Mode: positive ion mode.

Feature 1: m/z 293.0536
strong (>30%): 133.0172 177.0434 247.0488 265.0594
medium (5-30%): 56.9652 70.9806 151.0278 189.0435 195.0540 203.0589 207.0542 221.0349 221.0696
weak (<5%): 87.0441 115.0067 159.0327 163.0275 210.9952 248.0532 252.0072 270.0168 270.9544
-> Reads as calcium adduct ion (CaC9H17O8+). Estimated probability 0.74. RT = 0.5 min

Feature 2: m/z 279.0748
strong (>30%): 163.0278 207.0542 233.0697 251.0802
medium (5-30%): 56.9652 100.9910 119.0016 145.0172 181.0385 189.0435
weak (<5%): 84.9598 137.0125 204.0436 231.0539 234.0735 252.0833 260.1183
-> Reads as metal adduct ion. Estimated probability 0.60. RT = 0.5 min

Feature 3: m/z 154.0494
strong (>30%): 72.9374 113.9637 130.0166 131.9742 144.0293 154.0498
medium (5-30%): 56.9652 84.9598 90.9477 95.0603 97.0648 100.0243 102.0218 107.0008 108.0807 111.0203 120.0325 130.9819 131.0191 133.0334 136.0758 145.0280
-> Tentative composition C7H8NO3+. A better scan would help confirm this. Some main peaks are unassigned, so the spectrum may be mixed. RT = 0.5 min

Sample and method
Organism or sample type: Homo sapiens
Instrument: Q Exactive
Study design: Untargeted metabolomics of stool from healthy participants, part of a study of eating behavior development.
Extract: ethanol-water (9:1)
Clinical group: healthy
Material: stool
Method: C18 RP-UHPLC, Q Exactive, positive mode
Study: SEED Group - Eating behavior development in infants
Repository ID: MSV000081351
